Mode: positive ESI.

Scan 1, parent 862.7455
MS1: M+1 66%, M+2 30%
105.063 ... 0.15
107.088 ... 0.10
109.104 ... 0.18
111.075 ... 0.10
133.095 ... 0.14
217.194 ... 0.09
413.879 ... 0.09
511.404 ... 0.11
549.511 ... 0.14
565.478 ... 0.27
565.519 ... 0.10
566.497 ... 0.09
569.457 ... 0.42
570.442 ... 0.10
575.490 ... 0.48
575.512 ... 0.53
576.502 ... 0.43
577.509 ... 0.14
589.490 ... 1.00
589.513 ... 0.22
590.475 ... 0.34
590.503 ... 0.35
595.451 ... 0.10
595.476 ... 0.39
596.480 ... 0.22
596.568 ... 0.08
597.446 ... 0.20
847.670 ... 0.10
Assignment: Composition C53H100NO7+; not identified further. Class: Glycerolipids. This scan alone may not settle the call. Observed at 7.3 min. Collision energy 20.
Annotated peaks: 590.503 C33H68NO7+; 590.475 C36H64NO5+; 577.509 C36H67NO4+•; 576.502 C36H66NO4+; 575.490 C33H67O7+; 565.519 C36H69O4+; 217.194 C16H25+

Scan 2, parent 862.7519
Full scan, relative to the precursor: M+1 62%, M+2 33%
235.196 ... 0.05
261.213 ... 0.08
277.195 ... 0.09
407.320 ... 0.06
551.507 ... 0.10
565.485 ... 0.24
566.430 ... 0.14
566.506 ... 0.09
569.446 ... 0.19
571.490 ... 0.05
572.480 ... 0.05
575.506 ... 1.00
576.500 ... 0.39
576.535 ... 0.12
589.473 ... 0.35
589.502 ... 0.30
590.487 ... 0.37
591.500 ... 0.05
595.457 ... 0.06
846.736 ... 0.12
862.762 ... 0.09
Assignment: Composition C53H100NO7+; not identified further. This scan alone may not settle the call. Observed at 7.3 min. Collision energy 20.
Annotated peaks: 595.457 C35H63O7+; 591.500 C37H67O5+; 590.487 C37H66O5+•; 589.502 C34H69O7+; 589.473 C36H63NO5+•; 576.535 C37H70NO3+; 576.500 C36H66NO4+; 575.506 C37H67O4+; 571.490 C34H67O6+; 565.485 C35H65O5+; 551.507 C35H67O4+; 277.195 C21H25+

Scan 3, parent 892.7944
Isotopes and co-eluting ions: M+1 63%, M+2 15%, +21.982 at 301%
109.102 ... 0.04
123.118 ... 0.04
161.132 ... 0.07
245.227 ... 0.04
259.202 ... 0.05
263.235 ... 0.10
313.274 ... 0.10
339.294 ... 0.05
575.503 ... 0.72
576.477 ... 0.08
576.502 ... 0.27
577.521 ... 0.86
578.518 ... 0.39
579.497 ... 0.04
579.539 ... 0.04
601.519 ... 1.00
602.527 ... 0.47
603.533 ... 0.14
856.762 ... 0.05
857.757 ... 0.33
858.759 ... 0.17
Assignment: Composition C55H106NO7+; not identified further. Class: Glycerolipids. Observed at 7.3 min. Collision energy 20.
Annotated peaks: 858.759 C54H100NO6+ loss of CH6O; 857.757 C55H101O6+ loss of H2O + NH3; 602.527 C39H70O4+•; 579.497 C36H67O5+; 578.518 C36H68NO4+; 577.521 C37H69O4+; 576.502 C36H66NO4+; 575.503 C37H67O4+; 313.274 C19H37O3+; 245.227 C18H29+; 161.132 C12H17+

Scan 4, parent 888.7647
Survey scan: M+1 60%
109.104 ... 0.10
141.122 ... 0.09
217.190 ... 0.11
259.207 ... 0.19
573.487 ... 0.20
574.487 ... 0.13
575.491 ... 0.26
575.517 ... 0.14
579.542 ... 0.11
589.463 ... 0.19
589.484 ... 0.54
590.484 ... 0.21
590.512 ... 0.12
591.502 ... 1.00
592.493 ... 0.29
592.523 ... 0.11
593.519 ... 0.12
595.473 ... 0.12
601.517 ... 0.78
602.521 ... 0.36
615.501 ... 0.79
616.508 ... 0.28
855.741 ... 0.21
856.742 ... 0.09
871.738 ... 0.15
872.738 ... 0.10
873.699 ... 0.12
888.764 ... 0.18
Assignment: Ion formula probably C55H102NO7+. Class: Glycerolipids. This scan alone may not settle the call. Observed at 7.3 min. Collision energy 20.
Annotated peaks: 888.764 C55H102NO7+ precursor; 872.738 C54H98NO7+ loss of CH4; 871.738 C55H99O7+ loss of NH3; 616.508 C39H68O5+•; 615.501 C39H67O5+; 601.517 C39H69O4+; 592.493 C36H66NO5+; 591.502 C37H67O5+; 589.484 C37H65O5+; 573.487 C37H65O4+; 259.207 C18H27O+

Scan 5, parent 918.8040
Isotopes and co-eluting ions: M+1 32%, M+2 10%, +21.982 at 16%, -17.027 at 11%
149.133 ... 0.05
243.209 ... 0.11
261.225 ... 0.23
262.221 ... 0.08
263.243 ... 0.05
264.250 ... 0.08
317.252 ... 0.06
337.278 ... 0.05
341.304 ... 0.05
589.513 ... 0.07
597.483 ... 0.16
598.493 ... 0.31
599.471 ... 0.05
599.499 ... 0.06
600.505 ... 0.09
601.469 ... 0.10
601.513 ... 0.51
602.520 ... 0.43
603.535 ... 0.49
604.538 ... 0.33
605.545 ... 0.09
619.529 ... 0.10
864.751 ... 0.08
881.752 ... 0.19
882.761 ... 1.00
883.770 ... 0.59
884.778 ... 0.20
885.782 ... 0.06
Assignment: Composition C57H106NO7+; not identified further. What was isolated is the M+2 isotope of that ion. Observed at 7.3 min. Collision energy 20.

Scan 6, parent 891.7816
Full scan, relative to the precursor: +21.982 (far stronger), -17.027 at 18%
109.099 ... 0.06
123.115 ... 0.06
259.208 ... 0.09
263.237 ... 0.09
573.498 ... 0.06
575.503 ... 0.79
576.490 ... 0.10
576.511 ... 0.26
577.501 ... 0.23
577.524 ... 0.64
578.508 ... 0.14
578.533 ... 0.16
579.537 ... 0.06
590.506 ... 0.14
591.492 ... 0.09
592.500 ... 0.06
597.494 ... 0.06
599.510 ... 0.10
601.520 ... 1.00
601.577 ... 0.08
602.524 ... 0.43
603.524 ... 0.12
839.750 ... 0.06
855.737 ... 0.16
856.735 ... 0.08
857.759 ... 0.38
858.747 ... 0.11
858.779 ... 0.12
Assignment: Ion formula probably C55H104NO7+. Observed at 7.3 min. Collision energy 20.

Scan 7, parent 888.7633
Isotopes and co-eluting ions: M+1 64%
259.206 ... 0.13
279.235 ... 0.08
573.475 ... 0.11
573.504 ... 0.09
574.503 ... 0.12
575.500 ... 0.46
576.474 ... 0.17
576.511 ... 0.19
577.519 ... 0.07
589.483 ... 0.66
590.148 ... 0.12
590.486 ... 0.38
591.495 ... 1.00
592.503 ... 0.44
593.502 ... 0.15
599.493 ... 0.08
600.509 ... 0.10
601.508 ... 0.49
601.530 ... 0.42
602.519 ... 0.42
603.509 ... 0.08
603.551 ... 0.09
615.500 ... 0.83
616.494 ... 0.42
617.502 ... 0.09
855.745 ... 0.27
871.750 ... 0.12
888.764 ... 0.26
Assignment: Ion formula probably C55H102NO7+. Observed at 7.3 min. Collision energy 20.
Annotated peaks: 888.764 C55H102NO7+ precursor; 616.494 C38H66NO5+; 615.500 C39H67O5+; 601.508 C38H67NO4+•; 600.509 C39H68O4+•; 592.503 C37H68O5+•; 591.495 C37H67O5+; 589.483 C37H65O5+; 577.519 C37H69O4+; 576.511 C37H68O4+•; 576.474 C36H64O5+•; 574.503 C33H68NO6+; 259.206 C18H27O+

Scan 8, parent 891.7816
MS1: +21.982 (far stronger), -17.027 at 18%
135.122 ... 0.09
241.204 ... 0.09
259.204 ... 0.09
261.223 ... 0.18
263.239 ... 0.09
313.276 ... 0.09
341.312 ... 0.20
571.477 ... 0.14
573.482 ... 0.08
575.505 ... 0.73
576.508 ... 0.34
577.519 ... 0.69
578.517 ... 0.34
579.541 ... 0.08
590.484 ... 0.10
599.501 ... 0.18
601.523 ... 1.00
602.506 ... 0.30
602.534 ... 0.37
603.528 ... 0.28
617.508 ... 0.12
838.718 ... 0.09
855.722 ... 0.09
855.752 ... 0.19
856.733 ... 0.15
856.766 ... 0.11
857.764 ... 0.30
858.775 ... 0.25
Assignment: Composition C55H104NO7+; not identified further. What was isolated is the M+1 isotope of that ion. Observed at 7.3 min. Collision energy 20.

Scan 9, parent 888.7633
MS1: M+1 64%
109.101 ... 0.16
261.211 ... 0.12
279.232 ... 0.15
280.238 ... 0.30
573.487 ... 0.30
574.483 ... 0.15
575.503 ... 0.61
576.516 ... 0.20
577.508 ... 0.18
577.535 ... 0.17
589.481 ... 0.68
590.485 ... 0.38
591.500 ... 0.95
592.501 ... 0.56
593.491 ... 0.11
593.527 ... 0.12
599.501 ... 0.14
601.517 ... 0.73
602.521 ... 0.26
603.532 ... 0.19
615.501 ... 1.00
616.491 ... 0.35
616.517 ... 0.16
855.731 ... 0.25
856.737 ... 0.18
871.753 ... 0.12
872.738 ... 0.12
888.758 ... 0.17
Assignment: Ion formula probably C55H102NO7+. Class: Glycerolipids. Observed at 7.3 min. Collision energy 20.
Annotated peaks: 888.758 C55H102NO7+ precursor; 872.738 C54H98NO7+ loss of CH4; 856.737 C54H98NO6+ loss of CH4O; 855.731 C54H97NO6+•; 616.517 C35H70NO7+; 616.491 C38H66NO5+; 615.501 C39H67O5+; 603.532 C39H71O4+; 601.517 C39H69O4+; 599.501 C39H67O4+; 591.500 C37H67O5+; 589.481 C37H65O5+; 575.503 C37H67O4+; 574.483 C36H64NO4+; 573.487 C37H65O4+; 279.232 C18H31O2+; 109.101 C8H13+

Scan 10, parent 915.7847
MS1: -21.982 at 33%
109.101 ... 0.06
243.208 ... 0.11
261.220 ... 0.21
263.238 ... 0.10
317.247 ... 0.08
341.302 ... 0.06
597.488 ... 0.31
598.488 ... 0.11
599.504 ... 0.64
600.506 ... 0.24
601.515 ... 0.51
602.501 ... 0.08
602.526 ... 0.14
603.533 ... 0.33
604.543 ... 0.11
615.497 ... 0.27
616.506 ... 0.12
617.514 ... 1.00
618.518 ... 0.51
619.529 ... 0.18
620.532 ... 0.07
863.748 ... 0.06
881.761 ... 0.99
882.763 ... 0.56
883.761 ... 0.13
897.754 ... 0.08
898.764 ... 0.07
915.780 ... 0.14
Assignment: Ion formula probably C57H104NO7+. Observed at 7.3 min. Collision energy 20.

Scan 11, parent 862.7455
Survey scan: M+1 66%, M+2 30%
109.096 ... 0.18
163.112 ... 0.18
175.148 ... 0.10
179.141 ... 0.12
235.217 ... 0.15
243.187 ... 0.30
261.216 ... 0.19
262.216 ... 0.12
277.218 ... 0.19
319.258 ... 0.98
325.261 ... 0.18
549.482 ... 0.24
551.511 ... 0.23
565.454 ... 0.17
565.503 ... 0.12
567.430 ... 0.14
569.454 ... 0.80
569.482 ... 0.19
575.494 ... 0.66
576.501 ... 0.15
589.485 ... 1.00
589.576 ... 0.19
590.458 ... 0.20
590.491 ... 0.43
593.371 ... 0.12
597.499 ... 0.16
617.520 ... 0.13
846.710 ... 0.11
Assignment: Composition C53H100NO7+; not identified further. This scan alone may not settle the call. Observed at 7.3 min. Collision energy 20.

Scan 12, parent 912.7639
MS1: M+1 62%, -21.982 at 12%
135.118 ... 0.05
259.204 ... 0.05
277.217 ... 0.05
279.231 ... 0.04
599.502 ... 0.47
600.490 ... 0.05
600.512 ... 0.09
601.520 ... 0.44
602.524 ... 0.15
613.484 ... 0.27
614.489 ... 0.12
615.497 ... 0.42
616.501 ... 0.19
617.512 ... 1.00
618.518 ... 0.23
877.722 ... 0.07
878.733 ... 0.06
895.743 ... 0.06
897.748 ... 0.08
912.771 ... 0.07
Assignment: Ion formula probably C57H102NO7+. Observed at 7.3 min. Collision energy 20.
Annotated peaks: 912.771 C57H102NO7+ precursor; 895.743 C57H99O7+ loss of NH3; 618.518 C39H70O5+•; 617.512 C39H69O5+; 615.497 C39H67O5+; 613.484 C39H65O5+; 601.520 C39H69O4+; 599.502 C39H67O4+; 279.231 C18H31O2+; 277.217 C18H29O2+; 259.204 C18H27O+; 135.118 C10H15+

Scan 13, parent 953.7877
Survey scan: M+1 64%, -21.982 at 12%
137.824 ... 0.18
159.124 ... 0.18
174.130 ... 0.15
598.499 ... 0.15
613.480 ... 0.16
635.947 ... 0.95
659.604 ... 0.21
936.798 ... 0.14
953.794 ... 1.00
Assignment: Composition C59H105N2O7+; not identified further. This ion alone may not settle the call. Observed at 7.3 min. Collision energy 20.

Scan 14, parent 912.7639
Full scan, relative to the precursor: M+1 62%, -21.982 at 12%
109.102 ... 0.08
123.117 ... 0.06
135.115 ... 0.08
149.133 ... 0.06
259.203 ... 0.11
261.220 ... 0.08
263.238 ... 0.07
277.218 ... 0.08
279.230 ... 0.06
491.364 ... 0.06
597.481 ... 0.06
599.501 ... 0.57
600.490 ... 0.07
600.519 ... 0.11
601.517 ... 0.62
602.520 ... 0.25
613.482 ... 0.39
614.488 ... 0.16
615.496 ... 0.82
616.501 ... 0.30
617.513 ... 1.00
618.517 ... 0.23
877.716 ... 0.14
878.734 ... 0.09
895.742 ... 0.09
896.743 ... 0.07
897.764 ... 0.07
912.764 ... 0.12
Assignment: Ion formula probably C57H102NO7+. Observed at 7.3 min. Collision energy 20.
Annotated peaks: 912.764 C57H102NO7+ precursor; 895.742 C57H99O7+ loss of NH3; 617.513 C39H69O5+; 615.496 C39H67O5+; 613.482 C39H65O5+; 601.517 C39H69O4+; 600.519 C35H70NO6+; 599.501 C39H67O4+; 491.364 C37H47+; 279.230 C18H31O2+; 277.218 C18H29O2+; 263.238 C18H31O+; 261.220 C18H29O+; 149.133 C11H17+; 123.117 C9H15+

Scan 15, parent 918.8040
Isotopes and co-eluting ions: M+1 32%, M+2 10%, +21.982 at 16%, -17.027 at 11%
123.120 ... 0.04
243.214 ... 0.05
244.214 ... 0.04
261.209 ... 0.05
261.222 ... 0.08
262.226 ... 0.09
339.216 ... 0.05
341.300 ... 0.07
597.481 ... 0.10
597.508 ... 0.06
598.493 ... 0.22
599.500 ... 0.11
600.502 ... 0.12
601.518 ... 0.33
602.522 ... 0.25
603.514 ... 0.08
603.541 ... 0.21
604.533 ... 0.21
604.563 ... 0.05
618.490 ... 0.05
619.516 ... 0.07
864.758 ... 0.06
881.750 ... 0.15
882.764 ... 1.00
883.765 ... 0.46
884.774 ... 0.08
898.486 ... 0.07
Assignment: Composition C57H106NO7+; not identified further. What was isolated is the M+2 isotope of that ion. Observed at 7.3 min. Collision energy 20.

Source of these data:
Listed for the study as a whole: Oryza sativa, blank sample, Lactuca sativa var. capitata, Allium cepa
Instrument: Waters Xevo G2 Q-Tof
Run details: organism: Glycine max; biomaterial provider: National BioResource Project; tissue: seed; cultivar: TK780
Data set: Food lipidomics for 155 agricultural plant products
